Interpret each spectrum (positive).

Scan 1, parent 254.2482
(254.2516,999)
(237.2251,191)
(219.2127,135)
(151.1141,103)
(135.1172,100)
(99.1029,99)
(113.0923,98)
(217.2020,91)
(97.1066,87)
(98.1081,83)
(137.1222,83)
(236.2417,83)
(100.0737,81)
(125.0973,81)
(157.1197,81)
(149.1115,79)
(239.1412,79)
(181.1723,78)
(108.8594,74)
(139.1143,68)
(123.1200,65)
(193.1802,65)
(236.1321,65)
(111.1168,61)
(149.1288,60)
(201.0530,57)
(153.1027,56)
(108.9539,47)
Mass differences fit H2O + NH3 to 219.2127. Fragments with one fitting formula: 111.1168 C8H15+. Observed at 6.6 min.

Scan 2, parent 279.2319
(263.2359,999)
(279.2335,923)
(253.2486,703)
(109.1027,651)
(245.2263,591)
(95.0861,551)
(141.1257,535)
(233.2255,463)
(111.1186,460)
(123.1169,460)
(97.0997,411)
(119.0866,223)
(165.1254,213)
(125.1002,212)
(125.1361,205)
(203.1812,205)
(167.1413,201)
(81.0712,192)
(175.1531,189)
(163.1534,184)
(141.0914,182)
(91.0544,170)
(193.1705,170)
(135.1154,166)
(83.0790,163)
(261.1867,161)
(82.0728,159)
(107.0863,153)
Mass differences fit CH2O2 to 233.2255. The ion is C18H31O2+. Observed at 6.6 min.

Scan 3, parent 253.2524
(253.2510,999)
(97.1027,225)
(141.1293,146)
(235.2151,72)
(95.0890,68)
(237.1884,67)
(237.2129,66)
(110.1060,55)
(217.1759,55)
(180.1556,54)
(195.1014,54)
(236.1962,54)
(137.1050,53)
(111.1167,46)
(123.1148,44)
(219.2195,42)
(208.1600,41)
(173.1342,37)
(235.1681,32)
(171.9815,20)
The ion is C17H33O+. This scan alone may not settle the call. Observed at 6.7 min.

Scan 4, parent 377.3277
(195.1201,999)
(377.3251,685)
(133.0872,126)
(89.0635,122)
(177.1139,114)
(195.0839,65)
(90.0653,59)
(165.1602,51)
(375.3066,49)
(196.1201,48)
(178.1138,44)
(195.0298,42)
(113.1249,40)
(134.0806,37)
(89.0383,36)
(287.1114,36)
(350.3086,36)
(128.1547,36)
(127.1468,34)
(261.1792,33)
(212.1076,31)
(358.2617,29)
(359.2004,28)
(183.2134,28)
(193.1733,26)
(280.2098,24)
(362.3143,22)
The ion is C21H45O5+. This scan alone may not settle the call. Much of the strong signal is not assigned to this ion. Observed at 6.7 min.

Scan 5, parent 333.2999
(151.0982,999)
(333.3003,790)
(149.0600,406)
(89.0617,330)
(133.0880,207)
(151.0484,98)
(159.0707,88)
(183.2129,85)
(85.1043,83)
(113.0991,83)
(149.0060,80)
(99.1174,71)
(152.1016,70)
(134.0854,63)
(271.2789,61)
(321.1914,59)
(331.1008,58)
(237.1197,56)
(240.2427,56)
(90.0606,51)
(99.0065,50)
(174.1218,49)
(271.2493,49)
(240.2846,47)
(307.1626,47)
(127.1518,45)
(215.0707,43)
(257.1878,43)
C19H41O4+; most likely C19H40O4 as [M+H]+. No structure assigned. This scan alone may not settle the call. Observed at 6.7 min.
Chance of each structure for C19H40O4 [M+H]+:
- 2-[2-(2-tridecoxyethoxy)ethoxy]ethanol, CCCCCCCCCCCCCOCCOCCOCCO 0.33
- 2-[2-(2-tridecan-5-yloxyethoxy)ethoxy]ethanol, CCCCCCCCC(CCCC)OCCOCCOCCO 0.05
- 2-[2-[2-(2-pentyloctoxy)ethoxy]ethoxy]ethanol, CCCCCCC(CCCCC)COCCOCCOCCO 0.04
- 2-[2-(2-tridecan-6-yloxyethoxy)ethoxy]ethanol, CCCCCCCC(CCCCC)OCCOCCOCCO 0.03
- 2-[2-(2-tridecan-2-yloxyethoxy)ethoxy]ethanol, CCCCCCCCCCCC(C)OCCOCCOCCO 0.03
- other 0.52

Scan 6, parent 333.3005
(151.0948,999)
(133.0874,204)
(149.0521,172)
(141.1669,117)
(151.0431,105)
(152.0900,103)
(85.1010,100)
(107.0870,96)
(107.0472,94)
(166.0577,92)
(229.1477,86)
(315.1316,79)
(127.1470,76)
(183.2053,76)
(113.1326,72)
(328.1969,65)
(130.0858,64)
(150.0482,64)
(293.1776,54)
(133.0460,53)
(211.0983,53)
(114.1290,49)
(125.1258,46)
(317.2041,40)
Likely 2-[2-(2-tridecoxyethoxy)ethoxy]ethanol, CCCCCCCCCCCCCOCCOCCOCCO or a close isomer (C19H40O4, [M+H]+). Observed at 6.7 min.
Chance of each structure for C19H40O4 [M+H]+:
- 2-[2-(2-tridecoxyethoxy)ethoxy]ethanol, CCCCCCCCCCCCCOCCOCCOCCO 0.70
- other 0.30

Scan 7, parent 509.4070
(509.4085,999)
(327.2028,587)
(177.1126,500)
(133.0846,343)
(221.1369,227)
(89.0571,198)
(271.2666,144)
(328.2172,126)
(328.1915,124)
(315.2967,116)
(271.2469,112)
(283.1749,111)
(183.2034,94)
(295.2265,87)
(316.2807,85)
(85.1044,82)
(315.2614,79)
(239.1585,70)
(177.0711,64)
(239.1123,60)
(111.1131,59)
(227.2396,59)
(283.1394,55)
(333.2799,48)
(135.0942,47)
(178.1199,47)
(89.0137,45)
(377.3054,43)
Best ion formula, uncertain: C27H57O8+. This scan alone may not settle the call. Observed at 6.7 min.

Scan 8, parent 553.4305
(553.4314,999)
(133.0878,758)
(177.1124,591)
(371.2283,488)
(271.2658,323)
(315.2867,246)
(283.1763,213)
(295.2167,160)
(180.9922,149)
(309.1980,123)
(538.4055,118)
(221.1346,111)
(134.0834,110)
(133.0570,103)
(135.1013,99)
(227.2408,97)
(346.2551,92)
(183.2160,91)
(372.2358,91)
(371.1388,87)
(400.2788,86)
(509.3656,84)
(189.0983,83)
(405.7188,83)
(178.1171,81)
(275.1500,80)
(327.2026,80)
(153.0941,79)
Best ion formula, uncertain: C29H61O9+. Observed at 6.7 min.

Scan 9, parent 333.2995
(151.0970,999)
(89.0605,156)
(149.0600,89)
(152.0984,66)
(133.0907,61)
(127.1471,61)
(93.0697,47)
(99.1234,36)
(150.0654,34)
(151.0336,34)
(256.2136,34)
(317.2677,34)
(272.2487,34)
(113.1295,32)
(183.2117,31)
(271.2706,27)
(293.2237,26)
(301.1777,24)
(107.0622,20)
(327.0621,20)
[M+H]+ of C19H40O4; a weak lead is 2-[2-(2-tridecoxyethoxy)ethoxy]ethanol, CCCCCCCCCCCCCOCCOCCOCCO or something close to it. Likely class: Organooxygen compounds. Observed at 6.8 min.
Chance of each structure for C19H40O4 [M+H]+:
- 2-[2-(2-tridecoxyethoxy)ethoxy]ethanol, CCCCCCCCCCCCCOCCOCCOCCO 0.41
- other 0.59

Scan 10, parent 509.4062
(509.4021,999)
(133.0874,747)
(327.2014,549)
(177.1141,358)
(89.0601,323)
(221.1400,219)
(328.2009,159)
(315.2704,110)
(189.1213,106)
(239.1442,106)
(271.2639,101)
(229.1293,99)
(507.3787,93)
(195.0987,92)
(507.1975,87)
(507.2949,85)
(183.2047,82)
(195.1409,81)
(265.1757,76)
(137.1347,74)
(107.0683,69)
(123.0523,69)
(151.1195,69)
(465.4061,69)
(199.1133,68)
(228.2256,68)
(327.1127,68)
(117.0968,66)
C27H57O8+; most likely C27H56O8 as [M+H]+. No structure assigned. This scan alone may not settle the call. Observed at 6.8 min.
Chance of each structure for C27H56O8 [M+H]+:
- CCCCCCCCCCCCCOCCOCCOCCOCCOCCOCCOCCO 0.22
- CC(C)CCCCCCCCCCOCCOCCOCCOCCOCCOCCOCCO 0.09
- other 0.69

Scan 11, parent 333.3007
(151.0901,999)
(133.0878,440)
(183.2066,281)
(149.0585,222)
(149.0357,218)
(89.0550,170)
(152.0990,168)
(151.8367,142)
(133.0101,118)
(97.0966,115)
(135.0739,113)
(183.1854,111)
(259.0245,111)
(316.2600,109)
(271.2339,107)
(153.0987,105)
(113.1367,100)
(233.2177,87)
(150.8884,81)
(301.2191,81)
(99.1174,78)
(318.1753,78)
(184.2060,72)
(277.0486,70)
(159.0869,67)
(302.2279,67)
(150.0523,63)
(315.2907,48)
Best ion formula, uncertain: C19H41O4+. This scan alone may not settle the call. Much of the strong signal is not assigned to this ion. Observed at 6.8 min.

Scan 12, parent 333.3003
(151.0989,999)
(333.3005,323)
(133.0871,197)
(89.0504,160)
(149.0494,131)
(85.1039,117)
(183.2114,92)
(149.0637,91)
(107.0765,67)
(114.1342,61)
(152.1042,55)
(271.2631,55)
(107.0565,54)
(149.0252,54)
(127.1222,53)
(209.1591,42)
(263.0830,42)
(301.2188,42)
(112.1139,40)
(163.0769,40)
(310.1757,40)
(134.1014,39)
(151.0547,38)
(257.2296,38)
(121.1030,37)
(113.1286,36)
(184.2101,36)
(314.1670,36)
Best ion formula, uncertain: C19H41O4+. Much of the strong signal is not assigned to this ion. Observed at 6.8 min.

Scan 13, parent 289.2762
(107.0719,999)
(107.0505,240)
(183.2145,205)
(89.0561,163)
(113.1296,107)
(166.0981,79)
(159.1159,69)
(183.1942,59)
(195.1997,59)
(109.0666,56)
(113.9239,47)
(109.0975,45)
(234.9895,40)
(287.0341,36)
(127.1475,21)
C17H37O3+; most likely C17H36O3 as [M+H]+. No structure assigned. This scan alone may not settle the call. Observed at 6.8 min.

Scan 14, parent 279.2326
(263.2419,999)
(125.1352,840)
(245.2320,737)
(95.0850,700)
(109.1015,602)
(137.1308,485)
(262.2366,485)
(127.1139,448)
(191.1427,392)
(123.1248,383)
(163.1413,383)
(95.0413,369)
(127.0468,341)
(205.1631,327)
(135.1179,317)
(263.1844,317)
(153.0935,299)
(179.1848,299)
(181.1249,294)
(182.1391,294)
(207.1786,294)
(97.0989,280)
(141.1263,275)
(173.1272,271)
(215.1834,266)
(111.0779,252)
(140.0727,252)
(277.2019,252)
Fragments with one fitting formula: 135.1179 C10H15+. Observed at 6.8 min.

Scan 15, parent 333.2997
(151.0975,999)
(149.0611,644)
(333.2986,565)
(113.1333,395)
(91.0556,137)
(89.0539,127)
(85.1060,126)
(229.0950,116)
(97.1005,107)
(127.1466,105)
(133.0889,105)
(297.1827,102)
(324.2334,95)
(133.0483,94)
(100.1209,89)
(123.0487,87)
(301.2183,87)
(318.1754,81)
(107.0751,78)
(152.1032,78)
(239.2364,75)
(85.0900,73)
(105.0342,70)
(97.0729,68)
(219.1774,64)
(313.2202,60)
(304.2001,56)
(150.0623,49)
C19H41O4+; most likely C19H40O4 as [M+H]+. No structure assigned. This scan alone may not settle the call. Observed at 6.8 min.
Chance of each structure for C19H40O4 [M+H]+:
- 2-[2-(2-tridecoxyethoxy)ethoxy]ethanol, CCCCCCCCCCCCCOCCOCCOCCO 0.35
- 2-[2-[2-(2-pentyloctoxy)ethoxy]ethoxy]ethanol, CCCCCCC(CCCCC)COCCOCCOCCO 0.04
- other 0.61

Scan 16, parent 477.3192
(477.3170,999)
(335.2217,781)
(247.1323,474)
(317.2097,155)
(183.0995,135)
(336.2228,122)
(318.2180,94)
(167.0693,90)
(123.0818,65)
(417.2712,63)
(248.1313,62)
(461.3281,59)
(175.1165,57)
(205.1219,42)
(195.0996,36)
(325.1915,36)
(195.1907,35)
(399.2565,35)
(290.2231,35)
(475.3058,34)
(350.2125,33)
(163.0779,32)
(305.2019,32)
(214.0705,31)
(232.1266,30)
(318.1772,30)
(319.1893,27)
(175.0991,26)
Best ion formula, uncertain: C28H45O6+. Observed at 6.8 min.

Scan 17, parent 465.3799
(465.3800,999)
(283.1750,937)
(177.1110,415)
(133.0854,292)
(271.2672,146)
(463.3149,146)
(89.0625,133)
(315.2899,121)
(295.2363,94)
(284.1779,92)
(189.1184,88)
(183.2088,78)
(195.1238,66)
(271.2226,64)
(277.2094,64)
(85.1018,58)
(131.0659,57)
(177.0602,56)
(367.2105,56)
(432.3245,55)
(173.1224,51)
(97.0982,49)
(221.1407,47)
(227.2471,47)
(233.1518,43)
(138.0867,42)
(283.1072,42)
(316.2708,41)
Best ion formula, uncertain: C25H53O7+. This scan alone may not settle the call. Observed at 6.9 min.
Chance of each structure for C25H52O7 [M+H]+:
- CCCCCCCCCCCCCOCCOCCOCCOCCOCCOCCO 0.15
- CCCCCCC(CCCCC)COCCOCCOCCOCCOCCOCCO 0.04
- CCCCCCCCC(CCCC)OCCOCCOCCOCCOCCOCCO 0.04
- CCCCCCCOCCOCCOCCOCCOCCOCCOCCCCCC 0.03
- CCCCCCCCOCCOCCOCCOCCOCCOCCOCCCCC 0.03
- other 0.71

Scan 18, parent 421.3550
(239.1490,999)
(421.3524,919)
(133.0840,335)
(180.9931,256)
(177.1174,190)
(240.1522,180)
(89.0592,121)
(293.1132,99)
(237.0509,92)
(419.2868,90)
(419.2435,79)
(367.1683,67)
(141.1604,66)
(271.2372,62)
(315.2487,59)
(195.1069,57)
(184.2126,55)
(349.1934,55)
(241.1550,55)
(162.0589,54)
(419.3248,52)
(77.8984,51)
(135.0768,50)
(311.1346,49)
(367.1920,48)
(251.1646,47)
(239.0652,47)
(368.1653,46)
C23H49O6+; most likely C23H48O6 as [M+H]+. No structure assigned. This scan alone may not settle the call. Observed at 6.9 min.
Chance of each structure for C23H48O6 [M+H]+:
- 2-[2-[2-[2-(2-tridecoxyethoxy)ethoxy]ethoxy]ethoxy]ethanol, CCCCCCCCCCCCCOCCOCCOCCOCCOCCO 0.26
- CCCCCCCCOCCOCCOCCOCCOCCOCCCCC 0.07
- CCCCCCCOCCOCCOCCOCCOCCOCCCCCC 0.06
- CCCCCCCC(CCCCC)OCCOCCOCCOCCOCCO 0.03
- CCCCCCCCC(CCCC)OCCOCCOCCOCCOCCO 0.03
- other 0.55

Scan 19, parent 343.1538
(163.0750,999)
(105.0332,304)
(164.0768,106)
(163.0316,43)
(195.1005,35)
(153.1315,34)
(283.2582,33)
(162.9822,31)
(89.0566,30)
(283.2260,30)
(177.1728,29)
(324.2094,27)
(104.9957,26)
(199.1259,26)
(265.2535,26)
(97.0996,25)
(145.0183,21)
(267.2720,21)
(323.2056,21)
Tentatively Di(propylene glycol) dibenzoate, CC(COCC(C)OC(=O)c1ccccc1)OC(=O)c1ccccc1 (C20H22O5, [M+H]+). This scan alone may not settle the call. Observed at 6.9 min.
Chance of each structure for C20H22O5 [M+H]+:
- Di(propylene glycol) dibenzoate, CC(COCC(C)OC(=O)c1ccccc1)OC(=O)c1ccccc1 0.69
- 3-(3-benzoyloxypropoxy)propyl benzoate, O=C(OCCCOCCCOC(=O)c1ccccc1)c1ccccc1 0.09
- 2-(2-benzoyloxypropoxy)propyl benzoate, CC(COC(=O)c1ccccc1)OCC(C)OC(=O)c1ccccc1 0.07
- other 0.15

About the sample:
Organism: Homo sapiens
Mass spectrometer: maXis
Sample: material: skin swab; treatment: decomposition of donor body outdoors; clinical group: deceased; method: reverse phase C18, positive ESI, maXis II; extract: 80% methanol
Study: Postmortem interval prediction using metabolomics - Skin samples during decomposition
